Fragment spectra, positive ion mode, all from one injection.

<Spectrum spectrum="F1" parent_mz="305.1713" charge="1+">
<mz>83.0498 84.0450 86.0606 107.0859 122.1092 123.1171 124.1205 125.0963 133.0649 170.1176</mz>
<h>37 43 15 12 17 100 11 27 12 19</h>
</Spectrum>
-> By mass alone: 125.0963 C8H13O+, 123.1171 C9H15+, 107.0859 C8H11+, 86.0606 C4H8NO+, 84.0450 C4H6NO+, 83.0498 C5H7O+. Formula candidates: C13H25N2O6+ (score 0.17, explains 77%). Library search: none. Observed at 254 s.

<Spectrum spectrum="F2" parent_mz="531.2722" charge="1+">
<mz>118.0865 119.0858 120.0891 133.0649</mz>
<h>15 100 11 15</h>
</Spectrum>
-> By mass alone: 119.0858 C9H11+, 118.0865 C5H12NO2+. Formula: undetermined. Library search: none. Observed at 293 s.

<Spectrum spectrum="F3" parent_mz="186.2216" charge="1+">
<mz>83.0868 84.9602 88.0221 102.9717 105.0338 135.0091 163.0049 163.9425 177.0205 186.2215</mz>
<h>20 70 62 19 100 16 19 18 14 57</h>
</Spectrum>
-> Tentative composition C12H28N+. This spectrum alone may not be enough to confirm it. Some main peaks are unassigned, so the spectrum may be mixed. Observed at 268 s.

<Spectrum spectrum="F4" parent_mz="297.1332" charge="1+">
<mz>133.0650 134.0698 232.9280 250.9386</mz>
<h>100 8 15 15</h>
<assignment>"C9H9O+" "" "" ""</assignment>
</Spectrum>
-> C15H21O6+; most likely C15H20O6 as [M+H]+. No structure assigned. Observed at 268 s.

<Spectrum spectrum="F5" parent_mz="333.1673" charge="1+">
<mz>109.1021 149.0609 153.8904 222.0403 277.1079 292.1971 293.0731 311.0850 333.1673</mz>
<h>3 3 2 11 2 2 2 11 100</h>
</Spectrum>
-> Composition C17H26NaO5+; not identified further. Another ion of the same compound would help confirm this. Observed at 276 s.

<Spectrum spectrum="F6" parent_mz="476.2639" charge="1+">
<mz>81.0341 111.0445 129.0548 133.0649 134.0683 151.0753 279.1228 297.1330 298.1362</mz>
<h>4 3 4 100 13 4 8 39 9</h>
<assignment>"" "" "" "C9H9O+" "" "C9H11O2+" "C15H19O5+" "C15H21O6+" ""</assignment>
</Spectrum>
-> Tentative composition C26H38NO7+. Observed at 279 s.

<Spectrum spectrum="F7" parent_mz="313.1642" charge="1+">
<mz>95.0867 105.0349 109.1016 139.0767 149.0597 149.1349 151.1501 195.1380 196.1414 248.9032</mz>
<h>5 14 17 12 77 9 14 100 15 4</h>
<assignment>"C7H11+" "" "C8H13+" "C8H11O2+" "C9H9O2+" "" "" "C12H19O2+" "" ""</assignment>
</Spectrum>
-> C16H25O6+; most likely C16H24O6 as [M+H]+. No structure assigned. Observed at 265 s.
Chance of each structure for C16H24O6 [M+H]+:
2-[2-[2-(2-methoxyethoxy)ethoxy]ethoxy]ethyl benzoate, COCCOCCOCCOCCOC(=O)c1ccccc1: 0.30
other: 0.70

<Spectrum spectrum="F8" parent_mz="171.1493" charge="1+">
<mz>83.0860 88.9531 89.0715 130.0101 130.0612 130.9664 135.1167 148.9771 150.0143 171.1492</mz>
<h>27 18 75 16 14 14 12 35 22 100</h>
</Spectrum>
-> C9H19N2O+; most likely C9H18N2O as [M+H]+. No structure assigned. Observed at 268 s.

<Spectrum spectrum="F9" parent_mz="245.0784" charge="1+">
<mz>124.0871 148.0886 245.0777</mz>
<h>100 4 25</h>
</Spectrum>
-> Composition C12H14NaO4+; not identified further. Another ion of the same compound would help confirm this. Observed at 266 s.

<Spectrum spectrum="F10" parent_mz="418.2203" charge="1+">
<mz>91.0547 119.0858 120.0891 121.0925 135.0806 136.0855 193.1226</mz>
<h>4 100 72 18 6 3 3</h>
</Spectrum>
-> By mass alone: 135.0806 C9H11O+, 119.0858 C9H11+. Formula: undetermined. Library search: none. Observed at 294 s.

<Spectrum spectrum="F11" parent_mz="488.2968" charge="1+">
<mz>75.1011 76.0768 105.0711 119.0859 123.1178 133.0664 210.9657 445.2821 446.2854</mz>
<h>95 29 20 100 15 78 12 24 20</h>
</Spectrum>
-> By mass alone: 123.1178 C9H15+, 119.0859 C9H11+. Formula: undetermined. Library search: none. Observed at 294 s.

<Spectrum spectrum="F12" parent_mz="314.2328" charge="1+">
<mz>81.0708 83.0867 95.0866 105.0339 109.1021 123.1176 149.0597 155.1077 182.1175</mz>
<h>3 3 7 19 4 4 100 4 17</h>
<assignment>"" "" "C7H11+" "C7H5O+" "C8H13+" "" "C9H9O2+" "" "C10H16NO2+"</assignment>
</Spectrum>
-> Tentative composition C17H32NO4+. Observed at 300 s.

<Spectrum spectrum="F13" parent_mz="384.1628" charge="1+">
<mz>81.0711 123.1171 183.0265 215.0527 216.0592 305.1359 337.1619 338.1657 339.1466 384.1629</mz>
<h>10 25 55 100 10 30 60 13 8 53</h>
<assignment>"" "C9H15+" "C6H8NaO5+" "C7H12NaO6+" "" "C15H22NaO5+ (CH5NO3 lost)" "" "" "" "C16H27NNaO8+ precursor"</assignment>
</Spectrum>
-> C16H27NNaO8+; most likely C16H27NO8 as [M+Na]+. No structure assigned. Observed at 264 s.

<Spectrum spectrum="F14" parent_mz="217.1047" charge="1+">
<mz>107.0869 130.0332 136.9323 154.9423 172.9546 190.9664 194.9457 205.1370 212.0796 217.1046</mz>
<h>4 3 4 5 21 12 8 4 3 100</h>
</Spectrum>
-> Likely inorganic or metal-containing ion. A better scan would help confirm this. Observed at 261 s.

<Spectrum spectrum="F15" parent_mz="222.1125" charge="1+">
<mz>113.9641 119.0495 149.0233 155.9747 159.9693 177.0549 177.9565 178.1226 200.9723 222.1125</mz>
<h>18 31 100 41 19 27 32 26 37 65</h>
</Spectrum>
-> Composition C12H16NO3+; not identified further. A better scan would help confirm this. Observed at 270 s.

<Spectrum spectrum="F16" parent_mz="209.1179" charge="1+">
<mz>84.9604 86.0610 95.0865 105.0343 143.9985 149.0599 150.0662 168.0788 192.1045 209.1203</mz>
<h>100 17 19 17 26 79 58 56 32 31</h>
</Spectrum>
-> Tentative composition C12H17O3+. May be an in-source fragment. Observed at 277 s.

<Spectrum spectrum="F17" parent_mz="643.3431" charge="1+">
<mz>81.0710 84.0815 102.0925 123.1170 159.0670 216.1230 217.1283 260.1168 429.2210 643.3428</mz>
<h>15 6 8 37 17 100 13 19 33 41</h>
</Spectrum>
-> By mass alone: 159.0670 C8H7N4+, 123.1170 C9H15+, 84.0815 C5H10N+. Formula: undetermined. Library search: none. Observed at 267 s.

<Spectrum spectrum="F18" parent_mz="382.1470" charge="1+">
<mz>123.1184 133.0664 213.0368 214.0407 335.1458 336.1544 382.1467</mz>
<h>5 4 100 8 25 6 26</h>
<assignment>"" "" "C7H10NaO6+" "" "" "" "C16H25NNaO8+ precursor"</assignment>
</Spectrum>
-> Tentative composition C16H25NNaO8+. Observed at 298 s.

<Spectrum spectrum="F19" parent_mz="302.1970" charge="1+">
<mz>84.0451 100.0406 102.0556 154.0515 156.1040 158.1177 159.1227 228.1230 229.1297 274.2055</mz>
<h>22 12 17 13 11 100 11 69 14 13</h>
<assignment>"C4H6NO+" "" "C4H8NO2+" "" "" "C8H16NO2+" "" "C11H18NO4+ (C4H10O lost)" "" ""</assignment>
</Spectrum>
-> C15H28NO5+; most likely C15H27NO5 as [M+H]+. No structure assigned. Observed at 283 s.

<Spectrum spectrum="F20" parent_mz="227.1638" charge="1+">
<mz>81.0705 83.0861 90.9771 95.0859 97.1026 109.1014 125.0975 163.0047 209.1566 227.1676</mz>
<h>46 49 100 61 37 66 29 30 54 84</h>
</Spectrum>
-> By mass alone: 109.1014 C8H13+, 95.0859 C7H11+, 83.0861 C6H11+, 81.0705 C6H9+. Formula: undetermined. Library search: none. Observed at 262 s.

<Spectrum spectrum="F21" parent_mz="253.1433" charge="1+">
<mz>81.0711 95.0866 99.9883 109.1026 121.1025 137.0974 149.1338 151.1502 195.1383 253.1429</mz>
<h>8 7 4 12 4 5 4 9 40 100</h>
<assignment>"C6H9+" "C7H11+" "" "" "C9H13+" "C9H13O+" "C11H17+" "" "C12H19O2+ (C2H2O2 lost)" "C14H21O4+ precursor"</assignment>
</Spectrum>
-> Tentative composition C14H21O4+. This spectrum alone may not be enough to confirm it. Observed at 260 s.

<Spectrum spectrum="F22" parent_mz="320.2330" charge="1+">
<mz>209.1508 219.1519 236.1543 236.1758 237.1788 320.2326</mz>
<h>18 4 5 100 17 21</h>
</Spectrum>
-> Formula candidates: C18H30N3O2+ (score 0.14, explains 34%). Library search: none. Observed at 285 s.

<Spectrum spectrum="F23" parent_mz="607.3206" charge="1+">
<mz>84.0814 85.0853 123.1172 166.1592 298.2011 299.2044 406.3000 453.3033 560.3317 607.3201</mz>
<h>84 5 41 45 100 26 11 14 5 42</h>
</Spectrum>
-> By mass alone: 166.1592 C11H20N+, 123.1172 C9H15+, 84.0814 C5H10N+. Formula: undetermined. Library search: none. Observed at 260 s.

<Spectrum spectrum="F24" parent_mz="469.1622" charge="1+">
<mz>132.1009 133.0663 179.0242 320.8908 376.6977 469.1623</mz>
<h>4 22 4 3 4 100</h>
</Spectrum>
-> Tentative composition C24H30KO7+. Another ion of the same compound would help confirm this. Observed at 279 s.

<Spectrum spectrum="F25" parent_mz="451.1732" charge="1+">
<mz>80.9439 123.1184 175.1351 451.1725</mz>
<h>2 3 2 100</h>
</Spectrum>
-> Tentative composition C24H28NaO7+. Another ion of the same compound would help confirm this. Observed at 264 s.

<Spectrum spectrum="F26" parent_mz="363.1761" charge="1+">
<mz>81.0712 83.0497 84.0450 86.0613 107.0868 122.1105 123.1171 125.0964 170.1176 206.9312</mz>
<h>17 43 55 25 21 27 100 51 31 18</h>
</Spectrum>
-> By mass alone: 125.0964 C8H13O+, 123.1171 C9H15+, 84.0450 C4H6NO+, 83.0497 C5H7O+. Formula candidates: C15H27N2O8+ (score 0.21, explains 42%). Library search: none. Observed at 263 s.

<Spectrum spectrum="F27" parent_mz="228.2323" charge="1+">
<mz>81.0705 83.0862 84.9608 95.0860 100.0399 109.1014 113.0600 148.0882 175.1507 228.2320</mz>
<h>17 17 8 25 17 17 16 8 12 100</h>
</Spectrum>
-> Tentative composition C14H30NO+. Observed at 272 s.

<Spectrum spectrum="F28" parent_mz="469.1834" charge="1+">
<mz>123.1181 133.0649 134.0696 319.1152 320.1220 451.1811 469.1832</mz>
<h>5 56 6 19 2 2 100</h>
<assignment>"C9H15+" "C9H9O+" "" "C15H20NaO6+" "" "" "C24H30NaO8+ precursor"</assignment>
</Spectrum>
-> Tentative composition C24H30NaO8+. Observed at 253 s.

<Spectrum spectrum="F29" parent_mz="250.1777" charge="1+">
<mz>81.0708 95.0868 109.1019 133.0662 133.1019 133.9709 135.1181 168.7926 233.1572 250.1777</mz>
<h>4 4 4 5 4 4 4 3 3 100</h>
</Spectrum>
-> Composition C13H25NNaO2+; not identified further. Another ion of the same compound would help confirm this. Observed at 252 s.

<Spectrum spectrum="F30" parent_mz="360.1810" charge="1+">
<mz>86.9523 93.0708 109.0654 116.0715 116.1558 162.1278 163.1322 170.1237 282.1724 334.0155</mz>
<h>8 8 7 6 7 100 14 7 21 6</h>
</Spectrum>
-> By mass alone: 162.1278 C11H16N+, 116.0715 C5H10NO2+, 109.0654 C7H9O+, 93.0708 C7H9+. Formula: undetermined. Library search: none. Observed at 257 s.

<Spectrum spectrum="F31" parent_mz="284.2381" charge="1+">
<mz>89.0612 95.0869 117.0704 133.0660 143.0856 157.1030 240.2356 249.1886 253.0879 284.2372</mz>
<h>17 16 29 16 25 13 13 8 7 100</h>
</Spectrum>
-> By mass alone: 143.0856 C11H11+, 117.0704 C9H9+. Formula: undetermined. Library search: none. Observed at 271 s.

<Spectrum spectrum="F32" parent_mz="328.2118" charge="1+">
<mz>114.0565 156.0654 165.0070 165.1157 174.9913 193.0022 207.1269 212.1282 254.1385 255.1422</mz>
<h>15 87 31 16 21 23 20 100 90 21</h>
<assignment>"" "C7H10NO3+" "" "C10H15NO+•" "" "" "C12H17NO2+•" "C11H18NO3+" "C13H20NO4+ (C4H10O lost)" ""</assignment>
</Spectrum>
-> Composition C17H30NO5+; not identified further. A better scan would help confirm this. Observed at 287 s.

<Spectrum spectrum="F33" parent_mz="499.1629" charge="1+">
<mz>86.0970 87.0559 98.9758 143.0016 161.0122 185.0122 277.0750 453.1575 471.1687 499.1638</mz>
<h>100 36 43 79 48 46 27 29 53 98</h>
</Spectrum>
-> Losses from the precursor: CO to 471.1687, CH2O2 to 453.1575. By mass alone: 87.0559 C3H7N2O+, 86.0970 C5H12N+. Formula: undetermined. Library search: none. Observed at 294 s.

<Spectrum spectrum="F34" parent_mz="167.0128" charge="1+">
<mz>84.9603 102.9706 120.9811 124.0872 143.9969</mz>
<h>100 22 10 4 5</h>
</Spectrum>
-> Likely inorganic or metal-containing ion. Observed at 290 s.

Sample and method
Source given for the study: environmental samples
Mass spectrometer: Q Exactive
Study design: The design compares surface locations and body sites by untargeted metabolomics.
Preparation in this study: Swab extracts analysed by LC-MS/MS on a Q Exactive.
Area: Driver
Material: car surface swab
Project: MS Human habitat Group 3
